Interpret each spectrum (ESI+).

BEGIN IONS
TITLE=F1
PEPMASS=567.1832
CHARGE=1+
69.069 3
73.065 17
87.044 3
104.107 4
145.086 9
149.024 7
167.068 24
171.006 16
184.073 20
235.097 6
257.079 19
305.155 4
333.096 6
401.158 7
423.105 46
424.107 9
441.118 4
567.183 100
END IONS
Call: Fragments with one fitting formula: 145.086 C7H13O3+, 104.107 C5H14NO+, 87.044 C4H7O2+, 73.065 C4H9O+, 69.069 C5H9+. RT 18.4 min.

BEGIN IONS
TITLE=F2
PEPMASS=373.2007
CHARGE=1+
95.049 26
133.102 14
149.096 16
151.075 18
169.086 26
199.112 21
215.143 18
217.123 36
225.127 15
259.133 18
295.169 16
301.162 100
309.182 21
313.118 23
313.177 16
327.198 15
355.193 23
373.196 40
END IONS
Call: Likely formula C22H28O5 ([M+H]+, ion C22H29O5+). Confidence 0.85. RT 10.8 min.
Possible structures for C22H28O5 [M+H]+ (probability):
- meprednisone, CC1CC2C3CCC4=CC(=O)C=CC4(C)C3C(=O)CC2(C)C1(O)C(=O)CO (34%)
- C=CCC12C=C(OC)C(C)(O)C(C1=O)C(c1ccc(OC)c(OC)c1)C2C (7%)
- not listed (59%)
Annotated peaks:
- m/z 95.049 C6H7O+
- m/z 133.102 C10H13+
- m/z 149.096 C10H13O+
- m/z 151.075 C9H11O2+
- m/z 169.086 C9H13O3+
- m/z 199.112 C14H15O+ (C8H14O4 lost)
- m/z 215.143 C15H19O+ (C7H10O4 lost)
- m/z 217.123 C14H17O2+ (C8H12O3 lost)
- m/z 225.127 C16H17O+ (C6H12O4 lost)
- m/z 259.133 C16H19O3+ (C6H10O2 lost)
- m/z 295.169 C20H23O2+ (C2H6O3 lost)

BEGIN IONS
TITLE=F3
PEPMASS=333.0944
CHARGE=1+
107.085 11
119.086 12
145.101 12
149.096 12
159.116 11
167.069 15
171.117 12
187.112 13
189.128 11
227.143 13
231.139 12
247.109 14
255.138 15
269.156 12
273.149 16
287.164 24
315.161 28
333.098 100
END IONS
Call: Probably not a sample metabolite as such: calcium adduct ion, CaC15H21N2O2S+. Confidence 0.53. RT 12.0 min.

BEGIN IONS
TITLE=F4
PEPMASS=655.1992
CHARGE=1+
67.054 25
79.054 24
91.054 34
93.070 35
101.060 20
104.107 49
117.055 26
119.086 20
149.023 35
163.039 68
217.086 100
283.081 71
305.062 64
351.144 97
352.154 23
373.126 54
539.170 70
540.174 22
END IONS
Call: Best ion formula, uncertain: C31H36NaO14+. Confidence 0.63. RT 18.5 min.
Annotated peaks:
- m/z 67.054 C5H7+
- m/z 79.054 C6H7+
- m/z 91.054 C7H7+
- m/z 93.070 C7H9+
- m/z 101.060 C5H9O2+
- m/z 117.055 C5H9O3+
- m/z 119.086 C9H11+
- m/z 149.023 C8H5O3+
- m/z 163.039 C9H7O3+
- m/z 217.086 C13H13O3+
- m/z 283.081 C13H15O7+
- m/z 305.062 C13H14NaO7+
- m/z 351.144 C18H23O7+
- m/z 373.126 C18H22NaO7+

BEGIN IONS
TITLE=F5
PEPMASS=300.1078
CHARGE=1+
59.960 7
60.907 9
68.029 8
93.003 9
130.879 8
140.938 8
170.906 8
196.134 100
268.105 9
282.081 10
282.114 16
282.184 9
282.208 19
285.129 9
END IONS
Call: Composition C13H18NO7+; not identified further. A better scan would help confirm this. Confidence 0.97. RT 9.3 min.

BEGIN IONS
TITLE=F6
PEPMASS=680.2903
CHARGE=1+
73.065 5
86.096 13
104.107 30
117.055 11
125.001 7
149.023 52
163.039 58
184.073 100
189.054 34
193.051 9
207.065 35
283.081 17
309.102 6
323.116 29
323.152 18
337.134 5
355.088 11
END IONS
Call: Fragments with one fitting formula: 117.055 C5H9O3+, 104.107 C5H14NO+, 86.096 C5H12N+, 73.065 C4H9O+. Often a marker: 104.107 (choline); isomers are possible. RT 18.0 min.

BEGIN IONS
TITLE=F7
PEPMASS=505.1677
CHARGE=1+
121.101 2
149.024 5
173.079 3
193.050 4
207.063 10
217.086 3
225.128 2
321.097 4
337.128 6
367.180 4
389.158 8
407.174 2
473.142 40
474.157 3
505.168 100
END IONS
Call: Likely formula C23H30O11 ([M+Na]+, ion C23H30NaO11+). Class: Carboxylic acids and derivatives. Confidence 0.84. RT 15.8 min.
Annotated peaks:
- m/z 121.101 C9H13+
- m/z 149.024 C8H5O3+
- m/z 173.079 C6H14NaO4+
- m/z 193.050 C10H9O4+
- m/z 207.063 C9H12NaO4+
- m/z 217.086 C13H13O3+
- m/z 225.128 C16H17O+
- m/z 321.097 C16H17O7+ (C7H13NaO4 lost)
- m/z 337.128 C17H21O7+ (C6H9NaO4 lost)
- m/z 473.142 C22H26NaO10+ (CH4O lost)
- m/z 505.168 C23H30NaO11+ precursor

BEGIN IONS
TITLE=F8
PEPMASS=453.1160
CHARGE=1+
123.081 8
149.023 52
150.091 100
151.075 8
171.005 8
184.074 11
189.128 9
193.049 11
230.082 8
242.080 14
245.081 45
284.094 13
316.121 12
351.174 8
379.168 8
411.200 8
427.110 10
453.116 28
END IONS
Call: Fragments with one fitting formula: 151.075 C9H11O2+, 150.091 C9H12NO+, 123.081 C8H11O+. RT 13.9 min.

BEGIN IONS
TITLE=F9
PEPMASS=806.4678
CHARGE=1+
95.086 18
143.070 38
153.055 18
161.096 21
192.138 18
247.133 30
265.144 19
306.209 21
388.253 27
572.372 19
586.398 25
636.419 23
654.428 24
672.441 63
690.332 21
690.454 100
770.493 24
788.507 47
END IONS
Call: Precursor loses HCl to 770.493. Fragments with one fitting formula: 153.055 C8H9O3+, 143.070 C7H11O3+, 95.086 C7H11+. RT 12.5 min.

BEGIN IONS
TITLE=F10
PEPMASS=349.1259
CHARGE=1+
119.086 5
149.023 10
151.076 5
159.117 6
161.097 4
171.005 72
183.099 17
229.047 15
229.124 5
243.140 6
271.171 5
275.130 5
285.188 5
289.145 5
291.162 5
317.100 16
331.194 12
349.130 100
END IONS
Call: Precursor loses CH4O to 317.100. Fragments with one fitting formula: 159.117 C12H15+. RT 12.7 min.

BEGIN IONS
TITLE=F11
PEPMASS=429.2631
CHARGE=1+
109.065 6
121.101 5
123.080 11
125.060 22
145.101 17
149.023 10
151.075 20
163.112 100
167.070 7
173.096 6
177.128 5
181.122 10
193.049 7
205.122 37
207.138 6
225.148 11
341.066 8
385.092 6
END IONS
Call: Best ion formula, uncertain: C26H37O5+. Confidence 0.65. RT 13.7 min.
Annotated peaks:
- m/z 109.065 C7H9O+
- m/z 121.101 C9H13+
- m/z 123.080 C8H11O+
- m/z 125.060 C7H9O2+
- m/z 145.101 C11H13+
- m/z 149.023 C8H5O3+
- m/z 151.075 C9H11O2+
- m/z 163.112 C11H15O+
- m/z 167.070 C9H11O3+
- m/z 173.096 C12H13O+
- m/z 177.128 C12H17O+
- m/z 181.122 C11H17O2+
- m/z 193.049 C10H9O4+
- m/z 205.122 C13H17O2+
- m/z 207.138 C13H19O2+
- m/z 225.148 C13H21O3+

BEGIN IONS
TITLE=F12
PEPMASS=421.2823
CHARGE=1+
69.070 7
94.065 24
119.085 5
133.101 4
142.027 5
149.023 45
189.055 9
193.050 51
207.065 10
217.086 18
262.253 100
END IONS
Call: Likely formula C20H41N2O5P ([M+H]+, ion C20H42N2O5P+). Class: Organic phosphoric acids and derivatives. Confidence 0.89. RT 12.9 min.
Possible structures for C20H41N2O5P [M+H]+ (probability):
- CCCCCCCCCC=CCCC=CC(O)C(N)COP(=O)(O)OCCN (in silico) (16%)
- not listed (84%)
Annotated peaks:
- m/z 69.070 C5H9+
- m/z 94.065 C6H8N+
- m/z 119.085 C9H11+
- m/z 133.101 C10H13+
- m/z 142.027 C2H9NO4P+
- m/z 262.253 C18H32N+ (C2H10NO5P lost)

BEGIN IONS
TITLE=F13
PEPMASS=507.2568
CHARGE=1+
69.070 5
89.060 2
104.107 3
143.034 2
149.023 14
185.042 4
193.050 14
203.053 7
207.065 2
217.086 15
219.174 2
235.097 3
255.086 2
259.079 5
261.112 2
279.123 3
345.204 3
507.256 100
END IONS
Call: Best ion formula, uncertain: C25H40NaO9+. Another ion of the same compound would help confirm this. Confidence 0.56. RT 15.2 min.
Annotated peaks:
- m/z 69.070 C5H9+
- m/z 89.060 C4H9O2+
- m/z 143.034 C6H7O4+
- m/z 149.023 C8H5O3+
- m/z 185.042 C6H10NaO5+
- m/z 193.050 C10H9O4+
- m/z 203.053 C6H12NaO6+
- m/z 207.065 C11H11O4+
- m/z 217.086 C13H13O3+
- m/z 219.174 C15H23O+
- m/z 235.097 C13H15O4+
- m/z 255.086 C12H15O6+
- m/z 259.079 C9H16NaO7+
- m/z 261.112 C15H17O4+
- m/z 279.123 C15H19O5+
- m/z 345.204 C19H30NaO4+ (C6H10O5 lost)
- m/z 507.256 C25H40NaO9+ precursor

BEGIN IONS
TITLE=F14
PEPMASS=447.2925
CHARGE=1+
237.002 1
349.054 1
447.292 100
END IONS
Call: Composition C21H44NaO8+; not identified further. Another ion of the same compound would help confirm this. RT 11.8 min.

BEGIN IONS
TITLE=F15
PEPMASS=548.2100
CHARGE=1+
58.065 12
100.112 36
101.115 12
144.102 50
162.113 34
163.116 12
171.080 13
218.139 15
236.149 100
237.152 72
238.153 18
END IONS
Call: Fragments with one fitting formula: 162.113 C7H16NO3+, 144.102 C7H14NO2+, 100.112 C6H14N+, 58.065 C3H8N+. RT 16.8 min.

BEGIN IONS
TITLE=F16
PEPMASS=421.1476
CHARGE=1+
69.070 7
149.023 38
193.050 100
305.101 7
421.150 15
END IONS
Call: Best ion formula, uncertain: C21H25O9+. Confidence 0.67. RT 11.9 min.
Annotated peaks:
- m/z 69.070 C5H9+
- m/z 149.023 C8H5O3+
- m/z 193.050 C10H9O4+
- m/z 305.101 C16H17O6+ (C5H8O3 lost)
- m/z 421.150 C21H25O9+ precursor

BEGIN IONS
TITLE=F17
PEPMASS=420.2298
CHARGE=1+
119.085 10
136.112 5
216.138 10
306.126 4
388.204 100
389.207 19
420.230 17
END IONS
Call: Precursor loses CH4O to 388.204. Fragments with one fitting formula: 136.112 C9H14N+, 119.085 C9H11+. Tentative formulas, best first: C23H35NO4P+ 0.12. RT 9.9 min.

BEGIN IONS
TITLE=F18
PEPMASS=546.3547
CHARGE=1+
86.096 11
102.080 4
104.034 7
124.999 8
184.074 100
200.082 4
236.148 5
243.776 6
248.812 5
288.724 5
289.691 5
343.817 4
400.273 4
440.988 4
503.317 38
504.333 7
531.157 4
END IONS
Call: Tentatively the lipid LPC 20:3 (C28H52NO7P, [M+H]+). Confidence 0.56. RT 18.1 min.
Annotated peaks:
- m/z 86.096 C5H12N+
- m/z 104.034 C3H6NO3+
- m/z 124.999 C2H6O4P+
- m/z 184.074 C5H15NO4P+

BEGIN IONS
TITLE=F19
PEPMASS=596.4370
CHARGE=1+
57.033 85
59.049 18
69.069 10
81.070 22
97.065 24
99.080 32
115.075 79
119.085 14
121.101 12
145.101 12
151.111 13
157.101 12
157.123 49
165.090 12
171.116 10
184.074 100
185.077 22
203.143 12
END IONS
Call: Fragments with one fitting formula: 157.123 C9H17O2+, 157.101 C12H13+, 151.111 C10H15O+, 145.101 C11H13+, 121.101 C9H13+, 119.085 C9H11+, 115.075 C6H11O2+, 99.080 C6H11O+, 97.065 C6H9O+, 81.070 C6H9+, 69.069 C5H9+, 59.049 C3H7O+, 57.033 C3H5O+. RT 18.9 min.

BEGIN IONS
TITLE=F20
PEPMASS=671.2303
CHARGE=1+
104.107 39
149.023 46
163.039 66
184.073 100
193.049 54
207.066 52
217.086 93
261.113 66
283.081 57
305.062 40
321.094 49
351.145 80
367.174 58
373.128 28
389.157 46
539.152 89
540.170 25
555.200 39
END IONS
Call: Fragments with one fitting formula: 104.107 C5H14NO+. Often a marker: 104.107 (choline); isomers are possible. RT 18.7 min.

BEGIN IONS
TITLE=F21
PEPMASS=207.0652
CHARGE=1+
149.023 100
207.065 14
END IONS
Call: Composition C11H11O4+; not identified further. A better scan would help confirm this. Confidence 0.97. RT 13.9 min.
Annotated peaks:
- m/z 149.023 C8H5O3+ (C3H6O lost)
- m/z 207.065 C11H11O4+ precursor

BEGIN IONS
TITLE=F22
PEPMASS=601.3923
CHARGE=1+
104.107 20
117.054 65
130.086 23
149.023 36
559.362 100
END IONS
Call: Composition C30H58NaO10+; not identified further. Another ion of the same compound would help confirm this. RT 18.9 min.

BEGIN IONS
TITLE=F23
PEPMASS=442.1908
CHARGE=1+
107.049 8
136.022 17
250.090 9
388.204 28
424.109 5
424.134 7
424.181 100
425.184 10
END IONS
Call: Precursor loses H2O to 424.181. Fragments with one fitting formula: 107.049 C7H7O+. RT 8.6 min.

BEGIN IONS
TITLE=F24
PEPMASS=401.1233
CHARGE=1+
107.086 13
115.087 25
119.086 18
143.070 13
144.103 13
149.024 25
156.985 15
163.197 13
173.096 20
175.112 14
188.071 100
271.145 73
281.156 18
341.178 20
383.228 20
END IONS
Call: Fragments with one fitting formula: 143.070 C7H11O3+, 119.086 C9H11+, 115.087 C5H11N2O+, 107.086 C8H11+. Tentative formulas, best first: C14H21N6O6S+ 0.14. RT 15.1 min.

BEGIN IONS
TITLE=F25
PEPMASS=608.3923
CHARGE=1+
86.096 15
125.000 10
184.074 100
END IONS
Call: Tentatively the lipid PC 22:1;O (C30H58NO9P, [M+H]+). Confidence 0.78. RT 19.0 min.
Annotated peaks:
- m/z 86.096 C5H12N+
- m/z 125.000 C2H6O4P+
- m/z 184.074 C5H15NO4P+

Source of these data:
Source given for the study: environmental samples
Mass spectrometer: Q Exactive
Preparation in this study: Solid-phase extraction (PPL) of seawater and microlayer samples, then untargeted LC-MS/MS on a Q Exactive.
Setting: seaspray mesocosm
Material: total organic matter
Extract: solid-phase extraction (PPL)
Title: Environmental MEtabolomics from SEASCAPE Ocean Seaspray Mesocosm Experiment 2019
Tags: Environmental Metabolomics, Seaspray Aerosol, DOM, Dissolved Organic Matter, Exometabolome
